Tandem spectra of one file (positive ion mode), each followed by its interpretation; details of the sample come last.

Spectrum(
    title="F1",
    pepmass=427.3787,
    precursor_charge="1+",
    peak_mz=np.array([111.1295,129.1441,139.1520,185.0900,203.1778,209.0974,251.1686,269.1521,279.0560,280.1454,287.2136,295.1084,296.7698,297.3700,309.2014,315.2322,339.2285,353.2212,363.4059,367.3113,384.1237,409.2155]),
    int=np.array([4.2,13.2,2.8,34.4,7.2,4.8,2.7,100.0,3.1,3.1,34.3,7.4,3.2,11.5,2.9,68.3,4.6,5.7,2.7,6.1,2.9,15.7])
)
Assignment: Best ion formula, uncertain: C26H51O4+. This scan alone may not settle the call. Much of the strong signal is not assigned to this ion. RT 0.8 min.

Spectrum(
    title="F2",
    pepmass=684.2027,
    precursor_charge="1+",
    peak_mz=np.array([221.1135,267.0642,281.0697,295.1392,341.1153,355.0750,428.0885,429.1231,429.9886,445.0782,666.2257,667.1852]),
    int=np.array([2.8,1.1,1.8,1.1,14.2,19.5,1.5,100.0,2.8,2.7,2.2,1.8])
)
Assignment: Reads as siloxane background ion. This scan alone may not settle the call. Estimated probability 0.93. RT 0.2 min.

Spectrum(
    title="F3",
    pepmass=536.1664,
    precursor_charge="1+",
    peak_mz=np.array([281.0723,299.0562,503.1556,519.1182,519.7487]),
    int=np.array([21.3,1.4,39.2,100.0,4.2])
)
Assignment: Reads as siloxane background ion. This scan alone may not settle the call. Estimated probability 0.93. RT 1.1 min.

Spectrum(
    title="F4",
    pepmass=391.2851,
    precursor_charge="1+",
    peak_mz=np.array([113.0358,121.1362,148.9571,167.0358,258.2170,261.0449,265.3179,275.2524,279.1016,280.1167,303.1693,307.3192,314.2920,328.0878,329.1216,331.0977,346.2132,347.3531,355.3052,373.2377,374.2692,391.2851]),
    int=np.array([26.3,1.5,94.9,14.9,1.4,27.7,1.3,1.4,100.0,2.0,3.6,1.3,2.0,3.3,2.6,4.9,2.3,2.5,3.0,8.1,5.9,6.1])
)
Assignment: Best ion formula, uncertain: C24H39O4+. This scan alone may not settle the call. Much of the strong signal is not assigned to this ion. RT 1.2 min.

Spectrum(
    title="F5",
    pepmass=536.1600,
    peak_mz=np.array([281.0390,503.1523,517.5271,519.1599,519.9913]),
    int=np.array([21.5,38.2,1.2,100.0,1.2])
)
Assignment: Reads as siloxane background ion. This scan alone may not settle the call. Estimated probability 0.93. RT 0.0 min.

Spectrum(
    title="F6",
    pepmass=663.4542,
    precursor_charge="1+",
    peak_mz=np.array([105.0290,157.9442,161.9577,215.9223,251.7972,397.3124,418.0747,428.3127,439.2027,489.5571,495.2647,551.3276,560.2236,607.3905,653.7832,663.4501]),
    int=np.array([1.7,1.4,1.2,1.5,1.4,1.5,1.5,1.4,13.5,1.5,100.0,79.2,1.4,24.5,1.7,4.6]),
    label=["","","","","","","","","C26H32O4P+","","C30H40O4P+","C34H48O4P+","","C38H56O4P+","","precursor"]
)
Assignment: Likely Tris(2,4-di-tert-butylphenyl)phosphate, CC(C)(C)c1ccc(OP(=O)(Oc2ccc(C(C)(C)C)cc2C(C)(C)C)Oc2ccc(C(C)(C)C)cc2C(C)(C)C)c(C(C)(C)C)c1 or a close isomer (C42H63O4P, [M+H]+). Likely class: Organic phosphoric acids and derivatives. Estimated probability 0.75. RT 0.5 min.
Chance of each structure for C42H63O4P [M+H]+: Tris(2,4-di-tert-butylphenyl)phosphate, CC(C)(C)c1ccc(OP(=O)(Oc2ccc(C(C)(C)C)cc2C(C)(C)C)Oc2ccc(C(C)(C)C)cc2C(C)(C)C)c(C(C)(C)C)c1 0.40 | tris(3,5-ditert-butylphenyl) phosphate, CC(C)(C)c1cc(OP(=O)(Oc2cc(C(C)(C)C)cc(C(C)(C)C)c2)Oc2cc(C(C)(C)C)cc(C(C)(C)C)c2)cc(C(C)(C)C)c1 0.04 | not listed 0.56

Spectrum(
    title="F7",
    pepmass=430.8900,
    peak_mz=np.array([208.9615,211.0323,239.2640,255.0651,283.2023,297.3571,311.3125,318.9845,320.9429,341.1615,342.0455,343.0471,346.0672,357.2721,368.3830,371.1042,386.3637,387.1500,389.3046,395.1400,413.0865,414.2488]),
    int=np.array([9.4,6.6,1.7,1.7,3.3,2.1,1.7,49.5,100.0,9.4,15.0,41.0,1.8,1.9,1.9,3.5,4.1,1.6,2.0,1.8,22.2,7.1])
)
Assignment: Reads as inorganic or metal-containing ion. This scan alone may not settle the call. Estimated probability 0.74. RT 0.9 min.

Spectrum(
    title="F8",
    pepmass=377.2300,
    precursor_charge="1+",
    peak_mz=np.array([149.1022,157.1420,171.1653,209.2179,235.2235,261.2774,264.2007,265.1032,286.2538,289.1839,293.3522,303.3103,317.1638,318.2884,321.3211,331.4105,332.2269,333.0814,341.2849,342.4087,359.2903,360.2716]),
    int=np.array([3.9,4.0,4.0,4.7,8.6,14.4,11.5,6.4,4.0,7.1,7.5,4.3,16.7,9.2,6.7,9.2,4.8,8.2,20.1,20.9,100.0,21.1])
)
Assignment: Best ion formula, uncertain: C20H34NaO5+. This scan alone may not settle the call. Much of the strong signal is not assigned to this ion. RT 0.5 min.

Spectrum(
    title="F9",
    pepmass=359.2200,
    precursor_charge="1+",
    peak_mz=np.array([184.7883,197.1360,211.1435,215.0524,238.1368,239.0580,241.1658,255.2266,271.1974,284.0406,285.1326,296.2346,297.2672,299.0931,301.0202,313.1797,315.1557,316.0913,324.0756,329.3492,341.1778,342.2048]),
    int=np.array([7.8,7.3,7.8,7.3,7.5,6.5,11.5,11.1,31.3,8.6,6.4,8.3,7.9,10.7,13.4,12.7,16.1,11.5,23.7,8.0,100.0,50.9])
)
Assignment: Best ion formula, uncertain: C22H31O4+. The call may need more than this one scan. Much of the strong signal is not assigned to this ion. RT 0.6 min.

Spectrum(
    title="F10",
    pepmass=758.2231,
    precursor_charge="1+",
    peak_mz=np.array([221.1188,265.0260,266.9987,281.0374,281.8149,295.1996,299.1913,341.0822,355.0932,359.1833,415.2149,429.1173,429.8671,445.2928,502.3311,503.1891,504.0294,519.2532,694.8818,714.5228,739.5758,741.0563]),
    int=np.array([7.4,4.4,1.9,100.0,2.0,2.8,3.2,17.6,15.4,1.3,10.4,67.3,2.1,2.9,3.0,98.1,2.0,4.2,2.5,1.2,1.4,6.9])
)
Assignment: Reads as siloxane background ion. This scan alone may not settle the call. Estimated probability 0.93. RT 0.3 min.

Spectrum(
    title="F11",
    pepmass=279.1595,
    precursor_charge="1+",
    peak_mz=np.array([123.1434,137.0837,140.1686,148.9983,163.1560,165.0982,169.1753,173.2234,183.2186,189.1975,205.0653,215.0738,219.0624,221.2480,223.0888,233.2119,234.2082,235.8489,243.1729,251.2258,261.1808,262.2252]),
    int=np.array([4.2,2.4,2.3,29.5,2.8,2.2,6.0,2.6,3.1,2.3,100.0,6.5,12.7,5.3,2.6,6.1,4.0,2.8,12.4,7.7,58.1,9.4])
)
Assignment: The ion is C16H23O4+. This scan alone may not settle the call. Much of the strong signal is not assigned to this ion. RT 0.6 min.

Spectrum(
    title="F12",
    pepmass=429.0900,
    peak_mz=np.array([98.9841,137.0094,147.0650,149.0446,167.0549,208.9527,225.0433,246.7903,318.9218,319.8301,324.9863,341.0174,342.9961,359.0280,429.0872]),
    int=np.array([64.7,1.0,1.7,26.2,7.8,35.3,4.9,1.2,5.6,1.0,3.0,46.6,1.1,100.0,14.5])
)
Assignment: Reads as siloxane background ion. Estimated probability 0.95. RT 0.8 min.

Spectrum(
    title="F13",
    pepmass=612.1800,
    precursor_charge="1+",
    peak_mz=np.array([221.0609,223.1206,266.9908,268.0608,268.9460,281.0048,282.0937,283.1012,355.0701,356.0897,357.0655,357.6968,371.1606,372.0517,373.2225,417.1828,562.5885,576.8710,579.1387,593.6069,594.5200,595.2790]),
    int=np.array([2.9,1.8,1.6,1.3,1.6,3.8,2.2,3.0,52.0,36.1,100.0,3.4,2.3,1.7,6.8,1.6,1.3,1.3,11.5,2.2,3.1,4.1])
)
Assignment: Reads as siloxane background ion. This scan alone may not settle the call. Estimated probability 0.93. RT 1.3 min.

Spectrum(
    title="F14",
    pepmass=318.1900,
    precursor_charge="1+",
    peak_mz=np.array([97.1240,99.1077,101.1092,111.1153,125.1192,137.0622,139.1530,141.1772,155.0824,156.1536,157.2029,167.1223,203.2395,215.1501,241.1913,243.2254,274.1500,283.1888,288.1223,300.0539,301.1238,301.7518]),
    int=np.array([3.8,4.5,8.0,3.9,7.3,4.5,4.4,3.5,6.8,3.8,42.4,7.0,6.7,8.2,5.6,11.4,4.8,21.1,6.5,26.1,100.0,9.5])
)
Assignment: The ion is C15H28NO6+. This scan alone may not settle the call. Much of the strong signal is not assigned to this ion. RT 1.4 min.

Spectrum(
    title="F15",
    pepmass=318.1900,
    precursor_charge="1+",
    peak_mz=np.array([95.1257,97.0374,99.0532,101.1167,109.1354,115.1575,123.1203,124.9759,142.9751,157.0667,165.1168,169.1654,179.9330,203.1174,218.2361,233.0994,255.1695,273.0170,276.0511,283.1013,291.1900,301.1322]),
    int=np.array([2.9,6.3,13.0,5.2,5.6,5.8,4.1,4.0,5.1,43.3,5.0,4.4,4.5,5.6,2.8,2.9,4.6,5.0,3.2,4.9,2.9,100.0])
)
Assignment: The ion is C15H28NO6+. This scan alone may not settle the call. Much of the strong signal is not assigned to this ion. RT 0.4 min.

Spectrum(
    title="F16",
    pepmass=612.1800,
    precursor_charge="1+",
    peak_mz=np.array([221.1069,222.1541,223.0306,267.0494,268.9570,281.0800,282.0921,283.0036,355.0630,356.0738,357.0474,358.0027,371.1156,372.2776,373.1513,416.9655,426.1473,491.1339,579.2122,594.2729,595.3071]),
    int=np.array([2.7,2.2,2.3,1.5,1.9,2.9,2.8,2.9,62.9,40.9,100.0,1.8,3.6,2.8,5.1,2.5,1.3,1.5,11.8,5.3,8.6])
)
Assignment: Reads as siloxane background ion. This scan alone may not settle the call. Estimated probability 0.90. RT 0.3 min.

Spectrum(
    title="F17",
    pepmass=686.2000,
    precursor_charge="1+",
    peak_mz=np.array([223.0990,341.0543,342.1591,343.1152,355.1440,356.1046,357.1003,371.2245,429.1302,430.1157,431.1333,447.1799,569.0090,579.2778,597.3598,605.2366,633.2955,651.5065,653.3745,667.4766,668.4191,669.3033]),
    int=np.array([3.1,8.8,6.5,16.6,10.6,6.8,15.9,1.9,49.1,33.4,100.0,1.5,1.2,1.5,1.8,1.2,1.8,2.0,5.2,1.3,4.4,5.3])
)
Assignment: Reads as siloxane background ion. This scan alone may not settle the call. Estimated probability 0.93. RT 0.4 min.

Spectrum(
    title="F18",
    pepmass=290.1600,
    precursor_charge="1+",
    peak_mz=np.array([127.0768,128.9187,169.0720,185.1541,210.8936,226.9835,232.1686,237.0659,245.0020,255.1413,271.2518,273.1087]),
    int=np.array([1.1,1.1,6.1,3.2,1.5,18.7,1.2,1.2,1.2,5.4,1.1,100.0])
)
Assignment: The ion is C13H24NO6+. This scan alone may not settle the call. Much of the strong signal is not assigned to this ion. RT 0.6 min.

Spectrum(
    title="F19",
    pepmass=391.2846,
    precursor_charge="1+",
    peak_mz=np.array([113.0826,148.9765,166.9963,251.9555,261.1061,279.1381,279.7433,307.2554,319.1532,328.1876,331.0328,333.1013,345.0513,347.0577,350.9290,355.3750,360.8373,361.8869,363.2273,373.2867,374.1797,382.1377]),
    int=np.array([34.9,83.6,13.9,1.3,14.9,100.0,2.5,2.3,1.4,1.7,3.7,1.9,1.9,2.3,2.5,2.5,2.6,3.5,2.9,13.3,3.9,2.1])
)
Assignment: Best ion formula, uncertain: C24H39O4+. This scan alone may not settle the call. Much of the strong signal is not assigned to this ion. RT 0.2 min.

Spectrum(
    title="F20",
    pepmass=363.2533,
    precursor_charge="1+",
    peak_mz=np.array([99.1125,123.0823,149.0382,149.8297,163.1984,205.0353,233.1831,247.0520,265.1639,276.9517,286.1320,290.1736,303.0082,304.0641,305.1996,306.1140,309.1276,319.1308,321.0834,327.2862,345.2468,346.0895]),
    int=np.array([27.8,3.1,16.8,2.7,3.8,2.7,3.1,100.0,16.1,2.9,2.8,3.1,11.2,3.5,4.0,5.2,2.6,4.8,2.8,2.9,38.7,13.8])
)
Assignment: Best ion formula, uncertain: C22H35O4+. Much of the strong signal is not assigned to this ion. RT 0.6 min.

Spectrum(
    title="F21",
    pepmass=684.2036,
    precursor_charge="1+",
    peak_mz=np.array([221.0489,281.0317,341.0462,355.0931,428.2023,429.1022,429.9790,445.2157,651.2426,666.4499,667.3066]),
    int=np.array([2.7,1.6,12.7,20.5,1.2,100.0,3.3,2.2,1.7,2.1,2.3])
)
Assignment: Reads as siloxane background ion. This scan alone may not settle the call. Estimated probability 0.93. RT 1.3 min.

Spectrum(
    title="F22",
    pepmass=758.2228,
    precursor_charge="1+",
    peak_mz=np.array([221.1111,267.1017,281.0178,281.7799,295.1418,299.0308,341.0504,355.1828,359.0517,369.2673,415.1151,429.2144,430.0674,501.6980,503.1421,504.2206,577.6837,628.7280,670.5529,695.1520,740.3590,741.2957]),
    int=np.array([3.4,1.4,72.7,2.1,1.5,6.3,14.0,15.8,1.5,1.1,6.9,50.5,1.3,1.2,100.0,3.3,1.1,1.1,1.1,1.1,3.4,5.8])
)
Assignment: Reads as siloxane background ion. This scan alone may not settle the call. Estimated probability 0.93. RT 1.4 min.

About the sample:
Organism: Homo sapiens
Acquired on: LTQ Orbitrap Velos
Study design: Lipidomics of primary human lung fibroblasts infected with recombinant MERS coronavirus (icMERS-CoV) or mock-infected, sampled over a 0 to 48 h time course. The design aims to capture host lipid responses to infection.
Material: primary lung fibroblasts
Method: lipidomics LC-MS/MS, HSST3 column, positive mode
Treatment: mock infection (control)
Time: 48 h
Project: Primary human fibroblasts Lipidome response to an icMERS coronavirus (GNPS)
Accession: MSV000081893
